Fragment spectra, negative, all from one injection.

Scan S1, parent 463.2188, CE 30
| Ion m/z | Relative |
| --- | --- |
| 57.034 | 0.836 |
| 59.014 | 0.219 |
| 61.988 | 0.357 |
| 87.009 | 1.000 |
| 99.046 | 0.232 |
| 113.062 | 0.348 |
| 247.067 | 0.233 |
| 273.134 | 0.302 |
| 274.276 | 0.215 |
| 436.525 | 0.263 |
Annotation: Tentative composition C21H35O11-. Estimated probability 0.81. Eluted at 1528 s.
Assigned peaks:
  57.034 C3H5O-
  59.014 C2H3O2-
  87.009 C3H3O3-
  99.046 C5H7O2-
  247.067 C6H15O10-
  273.134 C13H21O6-

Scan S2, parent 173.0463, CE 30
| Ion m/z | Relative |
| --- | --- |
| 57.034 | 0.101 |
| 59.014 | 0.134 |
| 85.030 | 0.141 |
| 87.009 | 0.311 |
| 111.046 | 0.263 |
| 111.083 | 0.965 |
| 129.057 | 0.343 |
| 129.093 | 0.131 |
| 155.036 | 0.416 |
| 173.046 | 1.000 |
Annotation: Ion formula C7H9O5-; adduct and structure open. Estimated probability 0.91. Eluted at 1543 s.
Assigned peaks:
  57.034 C3H5O-
  59.014 C2H3O2-
  85.030 C4H5O2-
  87.009 C3H3O3-
  111.046 C6H7O2-
  129.057 C6H9O3-
  155.036 C7H7O4-
  173.046 precursor

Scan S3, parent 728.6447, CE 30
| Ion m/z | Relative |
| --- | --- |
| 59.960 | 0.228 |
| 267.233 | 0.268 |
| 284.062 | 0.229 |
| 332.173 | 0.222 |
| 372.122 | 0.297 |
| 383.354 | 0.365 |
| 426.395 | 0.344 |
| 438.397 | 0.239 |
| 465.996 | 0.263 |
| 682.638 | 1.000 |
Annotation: Ion formula C43H86NO7-; adduct and structure open. This scan alone may not settle the call. Eluted at 1532 s.

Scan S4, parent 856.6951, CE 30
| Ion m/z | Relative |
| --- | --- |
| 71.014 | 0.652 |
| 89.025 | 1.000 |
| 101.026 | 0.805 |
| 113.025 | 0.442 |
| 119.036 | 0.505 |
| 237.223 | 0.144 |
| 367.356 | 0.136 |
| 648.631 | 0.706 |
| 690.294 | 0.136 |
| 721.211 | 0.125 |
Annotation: Fragments with one fitting formula: 89.025 C3H5O3-, 71.014 C3H3O2-. Eluted at 1528 s.

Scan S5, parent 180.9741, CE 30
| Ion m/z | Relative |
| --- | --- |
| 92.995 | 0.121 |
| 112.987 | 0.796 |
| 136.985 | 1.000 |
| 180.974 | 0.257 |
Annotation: Reads as inorganic or metal-containing ion. Estimated probability 0.80. Eluted at 1531 s.

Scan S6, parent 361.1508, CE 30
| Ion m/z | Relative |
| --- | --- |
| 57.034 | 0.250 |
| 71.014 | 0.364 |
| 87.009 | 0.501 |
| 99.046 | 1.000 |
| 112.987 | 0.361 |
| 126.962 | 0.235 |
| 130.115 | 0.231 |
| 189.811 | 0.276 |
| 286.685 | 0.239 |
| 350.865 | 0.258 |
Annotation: Tentative composition C16H25O9-. Eluted at 1544 s.

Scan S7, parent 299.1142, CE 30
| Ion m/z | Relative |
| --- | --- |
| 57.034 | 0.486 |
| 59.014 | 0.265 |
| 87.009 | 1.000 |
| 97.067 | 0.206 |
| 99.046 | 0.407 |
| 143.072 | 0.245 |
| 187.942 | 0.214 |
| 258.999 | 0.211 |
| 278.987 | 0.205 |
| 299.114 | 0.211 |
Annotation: Tentative composition C14H19O7-. Estimated probability 0.74. Eluted at 1528 s.
Assigned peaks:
  57.034 C3H5O-
  59.014 C2H3O2-
  87.009 C3H3O3-
  99.046 C5H7O2-
  143.072 C7H11O3-
  299.114 precursor

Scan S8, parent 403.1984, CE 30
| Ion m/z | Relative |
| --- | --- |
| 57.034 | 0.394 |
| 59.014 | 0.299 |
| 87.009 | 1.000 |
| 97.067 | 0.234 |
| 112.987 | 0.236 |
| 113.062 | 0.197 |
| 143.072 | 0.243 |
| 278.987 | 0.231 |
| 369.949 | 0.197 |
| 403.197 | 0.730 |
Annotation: Tentative composition C19H31O9-. Another ion of the same compound would help confirm this. Estimated probability 0.66. Eluted at 1527 s.
Assigned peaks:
  57.034 C3H5O-
  59.014 C2H3O2-
  87.009 C3H3O3-
  143.072 C7H11O3-
  403.197 precursor

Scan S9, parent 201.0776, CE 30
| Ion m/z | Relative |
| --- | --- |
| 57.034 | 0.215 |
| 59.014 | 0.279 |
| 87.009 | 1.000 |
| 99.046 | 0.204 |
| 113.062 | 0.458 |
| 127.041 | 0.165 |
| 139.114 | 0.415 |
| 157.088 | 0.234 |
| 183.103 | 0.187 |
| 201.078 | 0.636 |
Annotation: Tentative composition C9H13O5-. Estimated probability 0.85. Eluted at 1531 s.
Assigned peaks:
  57.034 C3H5O-
  59.014 C2H3O2-
  87.009 C3H3O3-
  157.088 C8H13O3-
  201.078 precursor

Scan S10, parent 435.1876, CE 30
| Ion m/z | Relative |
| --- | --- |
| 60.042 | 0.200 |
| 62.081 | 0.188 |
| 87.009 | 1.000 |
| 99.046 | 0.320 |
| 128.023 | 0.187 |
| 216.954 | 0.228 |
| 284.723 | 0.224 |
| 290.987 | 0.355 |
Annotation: Tentative composition C19H31O11-. Another ion of the same compound would help confirm this. Some main peaks are unassigned, so the spectrum may be mixed. Eluted at 1541 s.

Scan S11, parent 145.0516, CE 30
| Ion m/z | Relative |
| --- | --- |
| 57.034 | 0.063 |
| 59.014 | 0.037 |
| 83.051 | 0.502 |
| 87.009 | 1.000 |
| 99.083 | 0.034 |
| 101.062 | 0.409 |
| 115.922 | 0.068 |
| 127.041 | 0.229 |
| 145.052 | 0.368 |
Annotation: Tentative composition C6H9O4-. Estimated probability 0.90. Eluted at 1534 s.
Assigned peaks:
  57.034 C3H5O-
  83.051 C5H7O-
  87.009 C3H3O3-
  101.062 C5H9O2-
  127.041 C6H7O3-
  145.052 precursor

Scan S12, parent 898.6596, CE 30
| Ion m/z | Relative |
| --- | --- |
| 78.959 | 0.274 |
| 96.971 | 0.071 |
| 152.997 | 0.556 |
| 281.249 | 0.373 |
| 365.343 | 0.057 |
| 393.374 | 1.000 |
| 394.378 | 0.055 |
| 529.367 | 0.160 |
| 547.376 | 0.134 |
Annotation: Tentative composition C50H93NO10P-. Estimated probability 0.74. Eluted at 1531 s.
Assigned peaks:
  78.959 O3P-
  152.997 C3H6O5P-
  281.249 C18H33O2-
  365.343 C24H45O2-
  393.374 C26H49O2-
  529.367 C29H54O6P-
  547.376 C29H56O7P-

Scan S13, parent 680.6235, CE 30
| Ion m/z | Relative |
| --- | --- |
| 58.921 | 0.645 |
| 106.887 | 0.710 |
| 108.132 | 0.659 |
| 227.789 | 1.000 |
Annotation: Reads as inorganic or metal-containing ion. Estimated probability 0.65. Eluted at 1540 s.

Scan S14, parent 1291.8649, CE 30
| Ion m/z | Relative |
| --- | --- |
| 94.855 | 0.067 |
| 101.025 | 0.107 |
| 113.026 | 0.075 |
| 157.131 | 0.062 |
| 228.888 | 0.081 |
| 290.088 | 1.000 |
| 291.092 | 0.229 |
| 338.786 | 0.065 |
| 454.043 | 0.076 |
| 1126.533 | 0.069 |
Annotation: [M-H]- of C67H124N2O21; a weak lead is GM3 d18:1/26:0, CCCCCCCCCCCCCC=CC(O)C(COC1OC(CO)C(OC2OC(CO)C(O)C(OC3(C(=O)O)CC(O)C(NC(C)=O)C(C(O)C(O)CO)O3)C2O)C(O)C1O)NC(=O)CCCCCCCCCCCCCCCCCCCCCCCCC or something close to it. Estimated probability 0.50. Eluted at 1537 s.
Assigned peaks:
  101.025 C4H5O3-
  290.088 C11H16NO8-
  454.043 C21H12NO11-
Ranked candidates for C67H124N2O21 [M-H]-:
  GM3 d18:1/26:0, CCCCCCCCCCCCCC=CC(O)C(COC1OC(CO)C(OC2OC(CO)C(O)C(OC3(C(=O)O)CC(O)C(NC(C)=O)C(C(O)C(O)CO)O3)C2O)C(O)C1O)NC(=O)CCCCCCCCCCCCCCCCCCCCCCCCC (0.19)
  GM3 d20:1/24:0, CCCCCCCCCCCCCCCC=CC(O)C(COC1OC(CO)C(OC2OC(CO)C(O)C(OC3(C(=O)O)CC(O)C(NC(C)=O)C(C(O)C(O)CO)O3)C2O)C(O)C1O)NC(=O)CCCCCCCCCCCCCCCCCCCCCCC (0.17)
  GM3 d18:0/26:1, CCCCCCCCC=CCCCCCCCCCCCCCCCC(=O)NC(COC1OC(CO)C(OC2OC(CO)C(O)C(OC3(C(=O)O)CC(O)C(NC(C)=O)C(C(O)C(O)CO)O3)C2O)C(O)C1O)C(O)CCCCCCCCCCCCCCC (0.16)
  GM3 d20:0/24:1, CCCCCCCCC=CCCCCCCCCCCCCCC(=O)NC(COC1OC(CO)C(OC2OC(CO)C(O)C(OC3(C(=O)O)CC(O)C(NC(C)=O)C(C(O)C(O)CO)O3)C2O)C(O)C1O)C(O)CCCCCCCCCCCCCCCCC (0.08)
  not listed (0.40)

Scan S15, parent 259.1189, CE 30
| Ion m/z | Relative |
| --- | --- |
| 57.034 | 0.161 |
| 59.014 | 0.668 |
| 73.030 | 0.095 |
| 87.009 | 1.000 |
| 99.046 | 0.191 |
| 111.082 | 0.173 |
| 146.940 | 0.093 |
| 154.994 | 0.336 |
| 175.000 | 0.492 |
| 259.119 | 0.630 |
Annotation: Tentative composition C12H19O6-. Estimated probability 0.82. The spectrum may be mixed. Eluted at 1544 s.
Assigned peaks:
  57.034 C3H5O-
  59.014 C2H3O2-
  73.030 C3H5O2-
  87.009 C3H3O3-
  99.046 C5H7O2-
  111.082 C7H11O-
  259.119 precursor

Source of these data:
Sample origin: Homo sapiens
Mass spectrometer: Thermo Q Exactive Orbitrap
Extract: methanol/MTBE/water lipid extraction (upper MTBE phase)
Strain: MiaPaCa-2
Material: pancreatic cancer cells
Sample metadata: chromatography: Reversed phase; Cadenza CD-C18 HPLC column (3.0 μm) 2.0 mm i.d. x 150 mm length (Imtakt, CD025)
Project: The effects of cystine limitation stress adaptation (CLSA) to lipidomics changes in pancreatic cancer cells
